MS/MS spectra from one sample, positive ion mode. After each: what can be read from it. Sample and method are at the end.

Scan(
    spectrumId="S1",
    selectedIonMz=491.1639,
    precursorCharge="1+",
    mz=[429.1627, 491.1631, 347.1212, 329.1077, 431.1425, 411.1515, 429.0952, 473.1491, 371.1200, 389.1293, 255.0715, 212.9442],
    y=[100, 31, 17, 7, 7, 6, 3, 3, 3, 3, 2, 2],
    assignment=["C20H26N2NaO7+ (CH2O3 lost)", "C21H28N2NaO10+ precursor", "", "", "C21H23N2O8+ (H5NaO2 lost)", "C20H24N2NaO6+ (CH4O4 lost)", "", "", "", "", "", ""]
)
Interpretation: Ion formula probably C21H28N2NaO10+. This ion alone may not settle the call. (p = 0.83). RT 9.1 min.

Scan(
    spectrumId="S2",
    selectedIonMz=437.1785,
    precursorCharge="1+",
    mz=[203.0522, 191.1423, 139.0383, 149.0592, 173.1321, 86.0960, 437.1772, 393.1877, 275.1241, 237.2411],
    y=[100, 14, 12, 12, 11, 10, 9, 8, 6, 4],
    assignment=["C6H12NaO6+", "C13H19O+", "C7H7O3+", "C9H9O2+", "C13H17+", "", "C20H30NaO9+ precursor", "C19H30NaO7+ (CO2 lost)", "C14H20NaO4+", ""]
)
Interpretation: Ion C20H30NaO9+, likely [M+Na]+ of C20H30O9; structure open. (p = 0.82). RT 9.2 min.

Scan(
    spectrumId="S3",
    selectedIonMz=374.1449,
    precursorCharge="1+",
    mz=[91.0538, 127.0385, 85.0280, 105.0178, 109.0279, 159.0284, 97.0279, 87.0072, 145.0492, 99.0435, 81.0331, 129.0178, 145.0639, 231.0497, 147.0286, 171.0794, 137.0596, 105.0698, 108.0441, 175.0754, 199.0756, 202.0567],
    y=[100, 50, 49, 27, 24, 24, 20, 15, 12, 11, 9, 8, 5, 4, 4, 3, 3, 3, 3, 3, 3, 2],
    assignment=["C7H7+", "C6H7O3+", "C4H5O2+", "C3H5O4+", "C6H5O2+", "C6H7O5+", "C5H5O2+", "C3H3O3+", "C6H9O4+", "C5H7O2+", "C5H5O+", "C5H5O4+", "C10H9O+", "", "", "", "", "", "", "", "", ""]
)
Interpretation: [M+NH4]+ of C16H20O9; a weak lead is O=C(O)CC(=O)OCC1OC(OCc2ccccc2)C(O)C(O)C1O or something close to it. (p = 0.56). RT 9.2 min.
Possible structures for C16H20O9 [M+NH4]+ (probability): O=C(O)CC(=O)OCC1OC(OCc2ccccc2)C(O)C(O)C1O, p=56%; something else, p=44%

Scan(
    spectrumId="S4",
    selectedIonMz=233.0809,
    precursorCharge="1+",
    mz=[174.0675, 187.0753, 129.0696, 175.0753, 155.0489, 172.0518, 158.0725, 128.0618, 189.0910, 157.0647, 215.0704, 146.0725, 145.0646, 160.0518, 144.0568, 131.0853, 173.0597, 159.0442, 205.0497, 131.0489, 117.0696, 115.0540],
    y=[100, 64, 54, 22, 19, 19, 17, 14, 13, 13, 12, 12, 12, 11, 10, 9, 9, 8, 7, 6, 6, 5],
    assignment=["C11H10O2+•", "C12H11O2+ (CH2O2 lost)", "C10H9+", "C11H11O2+ (C2H2O2 lost)", "C11H7O+ (C2H6O3 lost)", "C11H8O2+•", "C11H10O+•", "C10H8+•", "C12H13O2+ (CO2 lost)", "C11H9O+ (C2H4O3 lost)", "C13H11O3+ (H2O lost)", "C10H10O+•", "C10H9O+ (C3H4O3 lost)", "C10H8O2+•", "C10H8O+•", "C10H11+", "C11H9O2+ (C2H4O2 lost)", "C10H7O2+ (C3H6O2 lost)", "C11H9O4+ (C2H4 lost)", "C9H7O+", "C9H9+", "C9H7+"]
)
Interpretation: Ion C13H13O4+, likely [M+H]+ of C13H12O4; structure open. (p = 0.75). RT 9.2 min.

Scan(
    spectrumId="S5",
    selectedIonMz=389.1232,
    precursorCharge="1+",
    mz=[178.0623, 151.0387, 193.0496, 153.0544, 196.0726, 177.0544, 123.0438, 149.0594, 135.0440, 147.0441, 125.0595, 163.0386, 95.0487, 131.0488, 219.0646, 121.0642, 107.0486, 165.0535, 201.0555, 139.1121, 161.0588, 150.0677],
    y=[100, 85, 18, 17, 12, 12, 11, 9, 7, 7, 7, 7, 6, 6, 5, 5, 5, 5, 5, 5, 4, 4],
    assignment=["C10H10O3+•", "C8H7O3+", "C10H9O4+", "C8H9O3+", "C10H12O4+•", "C10H9O3+", "C7H7O2+", "C9H9O2+", "C8H7O2+", "C9H7O2+", "C7H9O2+", "C9H7O3+", "C6H7O+", "C9H7O+", "C12H11O4+", "C8H9O+", "C7H7O+", "C9H9O3+", "", "C9H15O+", "", ""]
)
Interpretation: Ion C20H21O8+, likely [M+H]+ of C20H20O8; structure open. (p = 0.85). RT 9.2 min.
Possible structures for C20H20O8 [M+H]+ (probability): COc1cc(C2Oc3cc(C=CC=O)cc(OC)c3OC2CO)cc(O)c1O, p=16%; something else, p=84%

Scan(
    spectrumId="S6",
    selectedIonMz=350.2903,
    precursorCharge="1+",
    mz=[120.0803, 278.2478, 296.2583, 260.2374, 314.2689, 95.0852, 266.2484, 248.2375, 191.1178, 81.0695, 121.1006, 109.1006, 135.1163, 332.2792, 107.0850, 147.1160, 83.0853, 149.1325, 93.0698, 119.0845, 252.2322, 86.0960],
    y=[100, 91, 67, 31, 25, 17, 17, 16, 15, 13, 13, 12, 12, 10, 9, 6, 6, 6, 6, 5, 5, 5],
    assignment=["C8H10N+", "C18H32NO+ (H8O4 lost)", "C18H34NO2+ (3 H2O lost)", "", "C18H36NO3+ (2 H2O lost)", "C7H11+", "", "", "", "C6H9+", "C9H13+", "C8H13+", "C10H15+", "C18H38NO4+ (H2O lost)", "C8H11+", "C11H15+", "C6H11+", "C11H17+", "C7H9+", "C9H11+", "C16H30NO+ (C2H10O4 lost)", "C5H12N+"]
)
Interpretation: Ion C18H40NO5+, likely [M+H]+ of C18H39NO5; structure open. (p = 0.85). RT 9.2 min.

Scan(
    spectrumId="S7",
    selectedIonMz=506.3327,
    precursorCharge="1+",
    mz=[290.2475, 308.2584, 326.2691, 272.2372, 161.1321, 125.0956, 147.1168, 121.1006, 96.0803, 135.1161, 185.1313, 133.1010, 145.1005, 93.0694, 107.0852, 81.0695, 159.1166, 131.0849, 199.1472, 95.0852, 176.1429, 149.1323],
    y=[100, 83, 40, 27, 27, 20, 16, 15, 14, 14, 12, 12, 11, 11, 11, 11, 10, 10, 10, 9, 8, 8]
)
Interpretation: Precursor loses C6H12O6 to 326.2691. Small ions: 161.1321 C12H17+, 159.1166 C12H15+, 149.1323 C11H17+, 147.1168 C11H15+, 145.1005 C11H13+, 135.1161 C10H15+, 133.1010 C10H13+, 131.0849 C10H11+, 125.0956 C8H13O+, 121.1006 C9H13+, 107.0852 C8H11+, 96.0803 C6H10N+, 95.0852 C7H11+, 93.0694 C7H9+, 81.0695 C6H9+. RT 9.2 min.

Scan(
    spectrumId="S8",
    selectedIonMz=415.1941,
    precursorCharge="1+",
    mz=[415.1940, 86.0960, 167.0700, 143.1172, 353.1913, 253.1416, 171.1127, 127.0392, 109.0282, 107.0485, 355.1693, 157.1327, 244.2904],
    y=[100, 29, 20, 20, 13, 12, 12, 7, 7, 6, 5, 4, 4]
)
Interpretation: Small ions: 171.1127 C8H15N2O2+, 167.0700 C9H11O3+, 157.1327 C8H17N2O+, 143.1172 C7H15N2O+, 109.0282 C6H5O2+, 107.0485 C7H7O+, 86.0960 C5H12N+. Often a marker: 86.0960 (leucine or isoleucine immonium); isomers are possible. RT 9.3 min.

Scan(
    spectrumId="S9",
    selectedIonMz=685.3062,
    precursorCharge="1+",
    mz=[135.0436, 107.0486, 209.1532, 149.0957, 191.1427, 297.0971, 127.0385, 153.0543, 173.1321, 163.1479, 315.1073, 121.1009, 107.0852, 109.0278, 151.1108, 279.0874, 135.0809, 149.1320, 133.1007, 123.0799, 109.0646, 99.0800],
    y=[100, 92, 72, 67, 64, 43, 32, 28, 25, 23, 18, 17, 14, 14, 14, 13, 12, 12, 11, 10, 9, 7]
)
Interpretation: Small ions: 173.1321 C13H17+, 163.1479 C12H19+, 153.0543 C8H9O3+, 151.1108 C10H15O+, 149.1320 C11H17+, 149.0957 C10H13O+, 133.1007 C10H13+, 127.0385 C6H7O3+, 123.0799 C8H11O+, 121.1009 C9H13+, 109.0646 C7H9O+, 109.0278 C6H5O2+, 107.0852 C8H11+, 107.0486 C7H7O+, 99.0800 C6H11O+. RT 9.3 min.

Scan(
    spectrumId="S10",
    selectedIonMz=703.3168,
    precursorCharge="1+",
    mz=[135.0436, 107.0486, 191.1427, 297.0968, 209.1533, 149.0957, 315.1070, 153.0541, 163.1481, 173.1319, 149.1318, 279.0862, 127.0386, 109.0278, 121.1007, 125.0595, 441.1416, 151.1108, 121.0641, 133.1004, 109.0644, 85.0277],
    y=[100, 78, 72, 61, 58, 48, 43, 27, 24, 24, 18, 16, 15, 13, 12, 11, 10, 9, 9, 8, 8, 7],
    assignment=["C8H7O2+", "C7H7O+", "C13H19O+", "C14H17O7+", "C13H21O2+", "C10H13O+", "C14H19O8+", "C8H9O3+", "C12H19+", "C13H17+", "C11H17+", "C14H15O6+", "C6H7O3+", "C6H5O2+", "C9H13+", "C7H9O2+", "", "C10H15O+", "C8H9O+", "C10H13+", "C7H9O+", "C4H5O2+"]
)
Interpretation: Ion formula probably C33H51O16+. (p = 0.63). RT 9.3 min.

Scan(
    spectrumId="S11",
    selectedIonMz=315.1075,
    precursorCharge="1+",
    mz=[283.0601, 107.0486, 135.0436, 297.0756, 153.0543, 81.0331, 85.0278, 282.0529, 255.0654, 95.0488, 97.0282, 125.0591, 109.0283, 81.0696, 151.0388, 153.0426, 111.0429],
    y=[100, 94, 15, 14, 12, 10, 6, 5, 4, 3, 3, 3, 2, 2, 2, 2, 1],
    assignment=["", "C7H7O+", "C8H7O2+", "", "C8H9O3+", "C5H5O+", "C4H5O2+", "", "", "", "", "", "", "", "", "", ""]
)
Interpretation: The ion is C14H19O8+. (p = 1.00). RT 9.3 min.

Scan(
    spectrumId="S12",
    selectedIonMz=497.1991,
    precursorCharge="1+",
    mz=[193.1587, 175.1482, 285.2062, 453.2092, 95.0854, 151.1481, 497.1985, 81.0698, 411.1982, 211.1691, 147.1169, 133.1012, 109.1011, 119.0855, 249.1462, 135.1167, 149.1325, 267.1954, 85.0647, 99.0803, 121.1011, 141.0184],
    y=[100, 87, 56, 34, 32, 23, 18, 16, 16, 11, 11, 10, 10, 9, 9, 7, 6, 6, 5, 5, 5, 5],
    assignment=["C13H21O+", "C13H19+", "", "C21H34NaO9+ (CO2 lost)", "C7H11+", "C11H19+", "C22H34NaO11+ precursor", "C6H9+", "C19H32NaO8+ (C3H2O3 lost)", "C13H23O2+", "C11H15+", "C10H13+", "C8H13+", "C9H11+", "C13H22NaO3+", "C10H15+", "C11H17+", "C16H27O3+", "C5H9O+", "C6H11O+", "C9H13+", "C6H5O4+"]
)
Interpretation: Ion formula probably C22H34NaO11+. (p = 0.74). RT 9.3 min.

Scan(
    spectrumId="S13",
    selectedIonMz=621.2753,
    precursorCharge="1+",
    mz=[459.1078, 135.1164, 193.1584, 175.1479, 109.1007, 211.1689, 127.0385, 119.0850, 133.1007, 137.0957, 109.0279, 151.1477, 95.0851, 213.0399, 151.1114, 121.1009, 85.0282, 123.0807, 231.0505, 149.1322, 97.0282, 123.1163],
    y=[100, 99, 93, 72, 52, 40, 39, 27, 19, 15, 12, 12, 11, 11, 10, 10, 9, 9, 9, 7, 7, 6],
    assignment=["", "C10H15+", "C13H21O+", "C13H19+", "C8H13+", "C13H23O2+", "C6H7O3+", "C9H11+", "C10H13+", "C9H13O+", "C6H5O2+", "C11H19+", "C7H11+", "", "C10H15O+", "C9H13+", "C4H5O2+", "C8H11O+", "", "C11H17+", "C5H5O2+", "C9H15+"]
)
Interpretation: Ion C28H45O15+, likely [M+H]+ of C28H44O15; structure open. (p = 0.83). RT 9.3 min.

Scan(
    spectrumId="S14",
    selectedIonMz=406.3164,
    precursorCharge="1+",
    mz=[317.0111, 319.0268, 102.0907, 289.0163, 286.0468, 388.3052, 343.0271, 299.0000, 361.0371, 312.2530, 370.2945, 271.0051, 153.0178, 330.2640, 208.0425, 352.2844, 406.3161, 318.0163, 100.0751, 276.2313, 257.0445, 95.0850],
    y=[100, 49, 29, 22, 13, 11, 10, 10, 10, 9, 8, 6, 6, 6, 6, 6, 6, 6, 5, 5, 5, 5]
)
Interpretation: Ion formula probably C21H44NO6+. Some main peaks are unassigned, so the spectrum may be mixed. RT 9.3 min.

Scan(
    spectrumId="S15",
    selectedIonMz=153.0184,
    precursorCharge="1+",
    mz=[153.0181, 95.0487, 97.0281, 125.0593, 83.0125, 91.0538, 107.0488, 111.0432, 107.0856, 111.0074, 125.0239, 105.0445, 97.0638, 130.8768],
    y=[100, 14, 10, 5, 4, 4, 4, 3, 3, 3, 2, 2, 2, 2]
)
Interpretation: Precursor loses CO to 125.0239, C2H2O to 111.0074. Small ions: 111.0074 C5H3O3+, 97.0281 C5H5O2+, 83.0125 C4H3O2+. RT 9.4 min.

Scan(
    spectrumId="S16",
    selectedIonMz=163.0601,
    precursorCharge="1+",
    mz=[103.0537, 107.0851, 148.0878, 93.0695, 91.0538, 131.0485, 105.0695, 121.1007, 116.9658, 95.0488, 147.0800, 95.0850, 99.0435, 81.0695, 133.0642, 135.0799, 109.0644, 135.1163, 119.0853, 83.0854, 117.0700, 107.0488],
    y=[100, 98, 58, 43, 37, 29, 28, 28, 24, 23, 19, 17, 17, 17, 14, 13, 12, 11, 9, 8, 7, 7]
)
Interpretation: Ion formula probably C6H11O5+. Some main peaks are unassigned, so the spectrum may be mixed. RT 9.4 min.

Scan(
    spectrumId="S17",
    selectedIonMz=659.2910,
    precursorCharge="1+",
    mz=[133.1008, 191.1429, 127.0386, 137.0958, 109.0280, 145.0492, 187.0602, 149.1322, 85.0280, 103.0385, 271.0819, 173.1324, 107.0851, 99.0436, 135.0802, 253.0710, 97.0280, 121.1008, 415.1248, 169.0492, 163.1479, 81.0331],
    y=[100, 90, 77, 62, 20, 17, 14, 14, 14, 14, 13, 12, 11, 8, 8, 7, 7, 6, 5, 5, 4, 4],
    assignment=["C10H13+", "C13H19O+", "C6H7O3+", "C9H13O+", "C6H5O2+", "C6H9O4+", "C8H11O5+", "C11H17+", "C4H5O2+", "C4H7O3+", "", "C13H17+", "C8H11+", "C5H7O2+", "C9H11O+", "", "C5H5O2+", "C9H13+", "", "C8H9O4+", "C12H19+", ""]
)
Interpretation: Ion C31H47O15+, likely [M+H]+ of C31H46O15; structure open. (p = 0.86). RT 9.4 min.

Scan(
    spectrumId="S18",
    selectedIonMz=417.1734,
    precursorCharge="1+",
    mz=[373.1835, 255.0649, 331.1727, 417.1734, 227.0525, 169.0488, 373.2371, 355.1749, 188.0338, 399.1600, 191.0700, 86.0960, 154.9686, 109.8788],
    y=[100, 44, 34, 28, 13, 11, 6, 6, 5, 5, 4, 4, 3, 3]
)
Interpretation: Ion C17H30NaO10+, likely [M+Na]+ of C17H30O10; structure open. RT 9.4 min.

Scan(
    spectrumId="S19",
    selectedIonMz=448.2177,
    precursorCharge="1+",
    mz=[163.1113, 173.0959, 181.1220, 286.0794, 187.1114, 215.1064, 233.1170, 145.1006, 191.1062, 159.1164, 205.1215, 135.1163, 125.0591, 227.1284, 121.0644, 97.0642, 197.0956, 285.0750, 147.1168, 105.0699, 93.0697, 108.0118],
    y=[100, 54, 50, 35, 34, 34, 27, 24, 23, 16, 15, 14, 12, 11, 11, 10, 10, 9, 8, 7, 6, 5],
    assignment=["C11H15O+", "C12H13O+", "C11H17O2+", "", "C13H15O+", "C14H15O2+", "C14H17O3+", "C11H13+", "C12H15O2+", "C12H15+", "C13H17O2+", "C10H15+", "C7H9O2+", "", "C8H9O+", "C6H9O+", "C14H13O+", "", "C11H15+", "C8H9+", "C7H9+", ""]
)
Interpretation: Ion C20H34NO10+, likely [M+NH4]+ of C20H30O10; structure open. (p = 0.86). RT 9.4 min.
Possible structures for C20H30O10 [M+NH4]+ (probability): CC(C=CC(=O)O)=CC=CCC(OC1OC(CO)C(O)C(O)C1O)C(C)CC(=O)O, p=27%; CC(=O)OC(C)CC(CC(CC1CC(OC(C)=O)CC(=O)O1)OC(C)=O)OC(C)=O, p=16%; CC(=O)OCC(OC(C)=O)C(OC(C)=O)C1OC(C(=O)O)=C(CCCO)C(C)C1C, p=3%; something else, p=54%

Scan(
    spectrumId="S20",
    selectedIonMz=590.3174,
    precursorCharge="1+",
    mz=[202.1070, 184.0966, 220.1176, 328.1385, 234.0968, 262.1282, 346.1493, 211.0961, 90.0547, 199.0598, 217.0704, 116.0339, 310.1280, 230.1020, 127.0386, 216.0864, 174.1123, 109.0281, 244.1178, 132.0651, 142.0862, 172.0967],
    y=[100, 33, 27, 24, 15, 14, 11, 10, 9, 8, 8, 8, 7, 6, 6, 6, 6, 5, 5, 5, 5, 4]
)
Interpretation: Ranked ion formulas (unconfirmed): C28H48NO12+ 0.87. If C28H48NO12+: fragments: 346.1493 C15H24NO8+, 328.1385 C15H22NO7+, 310.1280 C15H20NO6+, 262.1282 C11H20NO6+, 244.1178 C11H18NO5+, 234.0968 C9H16NO6+, 230.1020 C10H16NO5+, 220.1176 C9H18NO5+, 217.0704 C9H13O6+, 216.0864 C9H14NO5+, 211.0961 C11H15O4+, 202.1070 C9H16NO4+, 199.0598 C9H11O5+, 184.0966 C9H14NO3+, 174.1123 C8H16NO3+, 172.0967 C8H14NO3+, 127.0386 C6H7O3+, 109.0281 C6H5O2+. RT 9.4 min.

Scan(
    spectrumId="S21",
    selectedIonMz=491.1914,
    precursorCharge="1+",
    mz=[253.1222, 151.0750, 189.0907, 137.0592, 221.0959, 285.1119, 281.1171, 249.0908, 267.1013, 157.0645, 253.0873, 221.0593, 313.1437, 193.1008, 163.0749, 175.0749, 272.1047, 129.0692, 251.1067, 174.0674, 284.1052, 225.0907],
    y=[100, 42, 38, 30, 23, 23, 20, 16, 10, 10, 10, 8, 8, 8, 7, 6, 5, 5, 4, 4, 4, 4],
    assignment=["C17H17O2+", "C9H11O2+", "C12H13O2+", "C8H9O2+", "C16H13O+", "C17H17O4+", "C18H17O3+", "C17H13O2+", "C17H15O3+", "C11H9O+", "", "C15H9O2+", "", "C15H13+", "C10H11O2+", "C11H11O2+", "", "C10H9+", "C17H15O2+", "", "", "C15H13O2+"]
)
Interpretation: Ion formula probably C25H31O10+. (p = 0.78). RT 9.5 min.

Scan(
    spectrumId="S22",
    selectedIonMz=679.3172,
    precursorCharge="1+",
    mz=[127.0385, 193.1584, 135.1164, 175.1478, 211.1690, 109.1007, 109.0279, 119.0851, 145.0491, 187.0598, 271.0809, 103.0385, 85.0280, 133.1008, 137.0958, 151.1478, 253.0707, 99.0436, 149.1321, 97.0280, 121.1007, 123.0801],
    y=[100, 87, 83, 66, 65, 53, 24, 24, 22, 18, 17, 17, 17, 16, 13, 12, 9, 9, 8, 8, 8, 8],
    assignment=["C6H7O3+", "C13H21O+", "C10H15+", "C13H19+", "C13H23O2+", "C8H13+", "C6H5O2+", "C9H11+", "C6H9O4+", "C8H11O5+", "C12H15O7+", "C4H7O3+", "C4H5O2+", "C10H13+", "C9H13O+", "C11H19+", "C12H13O6+", "C5H7O2+", "C11H17+", "C5H5O2+", "C9H13+", "C8H11O+"]
)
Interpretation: Ion C31H51O16+, likely [M+H]+ of C31H50O16; structure open. (p = 0.89). RT 9.5 min.

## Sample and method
Organism or sample type: Sorghum bicolor
Mass spectrometer: Orbitrap Fusion
Preparation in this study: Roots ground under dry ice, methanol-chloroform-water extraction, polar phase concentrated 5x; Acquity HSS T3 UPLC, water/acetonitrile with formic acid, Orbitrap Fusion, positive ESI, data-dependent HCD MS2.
Strain: accession PI29
Method: HSS T3 reversed-phase LC, positive ESI, Orbitrap Fusion
Material: root
Dataset: Sorghum Root Metabolomics
MassIVE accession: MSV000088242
